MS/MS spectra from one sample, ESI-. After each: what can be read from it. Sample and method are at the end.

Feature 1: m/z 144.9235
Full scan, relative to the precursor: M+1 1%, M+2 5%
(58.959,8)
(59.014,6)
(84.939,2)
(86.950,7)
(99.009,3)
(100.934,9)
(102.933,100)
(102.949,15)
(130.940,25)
Likely inorganic or metal-containing ion. RT 5.3 min. CE 30.

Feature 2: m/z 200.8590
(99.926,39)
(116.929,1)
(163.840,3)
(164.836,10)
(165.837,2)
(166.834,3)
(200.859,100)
Likely inorganic or metal-containing ion. RT 5.3 min. CE 30.

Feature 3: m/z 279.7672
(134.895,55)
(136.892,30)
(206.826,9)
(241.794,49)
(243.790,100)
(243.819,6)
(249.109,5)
Likely inorganic or metal-containing ion. RT 5.3 min. CE 30.

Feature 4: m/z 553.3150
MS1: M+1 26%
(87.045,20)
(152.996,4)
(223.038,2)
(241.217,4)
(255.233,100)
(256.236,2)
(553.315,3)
Ion formula probably C26H50O10P-. RT 5.3 min. CE 30.
Peak assignments: 553.315: precursor; 255.233: C16H31O2-; 87.045: C4H7O2-

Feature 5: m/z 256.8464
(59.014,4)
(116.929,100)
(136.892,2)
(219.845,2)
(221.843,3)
Likely inorganic or metal-containing ion. RT 5.3 min. CE 30.

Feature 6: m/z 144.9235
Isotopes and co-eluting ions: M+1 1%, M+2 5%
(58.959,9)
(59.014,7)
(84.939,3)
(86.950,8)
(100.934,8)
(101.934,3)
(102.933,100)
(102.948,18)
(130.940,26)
Likely inorganic or metal-containing ion. RT 5.3 min. CE 30.

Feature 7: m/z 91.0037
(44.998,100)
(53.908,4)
Composition C2H3O4-; not identified further. A better scan would help confirm this. RT 5.3 min. CE 30.
Peak assignments: 44.998: CHO2-

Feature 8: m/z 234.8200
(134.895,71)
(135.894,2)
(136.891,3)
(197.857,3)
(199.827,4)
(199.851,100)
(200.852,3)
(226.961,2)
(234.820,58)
Likely inorganic or metal-containing ion. RT 5.4 min. CE 30.

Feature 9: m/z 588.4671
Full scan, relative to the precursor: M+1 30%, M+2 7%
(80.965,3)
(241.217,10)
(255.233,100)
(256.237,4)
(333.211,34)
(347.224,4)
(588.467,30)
Ion formula probably C33H66NO5S-. RT 5.4 min. CE 30.
Peak assignments: 588.467: precursor; 333.211: C17H33O4S-; 255.233: C16H31O2-; 241.217: C15H29O2-
Possible structures for C33H67NO5S [M-H]- (probability): 2-(hexadecanoylamino)-3-hydroxyheptadecane-1-sulfonic acid, CCCCCCCCCCCCCCCC(=O)NC(CS(=O)(=O)O)C(O)CCCCCCCCCCCCCC: 0.21; none of these: 0.79

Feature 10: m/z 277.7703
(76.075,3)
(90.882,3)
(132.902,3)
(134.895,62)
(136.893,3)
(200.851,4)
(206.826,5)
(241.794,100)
Likely inorganic or metal-containing ion. RT 5.4 min. CE 30.

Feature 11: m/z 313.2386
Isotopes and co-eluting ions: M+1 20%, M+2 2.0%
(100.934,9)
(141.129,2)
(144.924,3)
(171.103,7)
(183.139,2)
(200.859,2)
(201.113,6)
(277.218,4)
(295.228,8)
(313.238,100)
Likely formula C18H34O4 ([M-H]-, ion C18H33O4-). RT 5.4 min. CE 30.
Peak assignments: 313.238: precursor; 295.228: C18H31O3-; 277.218: C18H29O2-; 201.113: C10H17O4-; 183.139: C11H19O2-; 171.103: C9H15O3-; 141.129: C9H17O-
Possible structures for C18H34O4 [M-H]- (probability): 9-hydroxy-9-(5-pentyloxolan-2-yl)nonanoic acid, CCCCCC1CCC(C(O)CCCCCCCC(=O)O)O1: 0.16; 9-hydroxy-11-(3-pentyloxiran-2-yl)undecanoic acid, CCCCCC1OC1CCC(O)CCCCCCCC(=O)O: 0.08; CCCCCC(O)C1CCC(CCCCCCCC(=O)O)O1 (in silico): 0.04; none of these: 0.72

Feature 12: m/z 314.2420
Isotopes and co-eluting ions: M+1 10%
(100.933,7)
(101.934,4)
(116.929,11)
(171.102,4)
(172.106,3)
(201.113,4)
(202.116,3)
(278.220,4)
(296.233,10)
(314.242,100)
Composition C18H33O4-; not identified further. The selected precursor is its M+1 isotope peak. RT 5.4 min. CE 30.

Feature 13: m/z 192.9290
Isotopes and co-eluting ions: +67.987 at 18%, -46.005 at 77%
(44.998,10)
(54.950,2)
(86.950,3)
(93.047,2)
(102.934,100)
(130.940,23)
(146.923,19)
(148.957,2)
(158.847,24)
Likely inorganic or metal-containing ion. RT 5.4 min. CE 30.

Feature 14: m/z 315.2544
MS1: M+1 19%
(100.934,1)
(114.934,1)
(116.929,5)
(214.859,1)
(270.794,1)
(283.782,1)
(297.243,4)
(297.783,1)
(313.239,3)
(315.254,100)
Likely formula C18H36O4 ([M-H]-, ion C18H35O4-). RT 5.4 min. CE 30.

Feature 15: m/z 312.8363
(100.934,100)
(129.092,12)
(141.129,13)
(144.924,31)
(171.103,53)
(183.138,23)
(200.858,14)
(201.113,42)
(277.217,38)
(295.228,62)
Likely inorganic or metal-containing ion. A better scan would help confirm this. The spectrum may be mixed. RT 5.4 min. CE 30.

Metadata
Organism: Lacticaseibacillus casei
Mass spectrometer: Thermo Orbitrap Exploris 120
Preparation in this study: Cells grown overnight in MRS, treated with 1.5 mM H2O2 for 2 h at 37 C, washed, pelleted. UPLC (HSS T3 reversed phase) with Orbitrap Exploris 120, positive and negative modes, DDA.
Genotype: wild type
Time: 2 hours
Medium: MRS
Method: negative ion mode, reversed phase
Dose: 1.5 mM
Treatment: hydrogen peroxide oxidative stress
Material: bacterial cells
Data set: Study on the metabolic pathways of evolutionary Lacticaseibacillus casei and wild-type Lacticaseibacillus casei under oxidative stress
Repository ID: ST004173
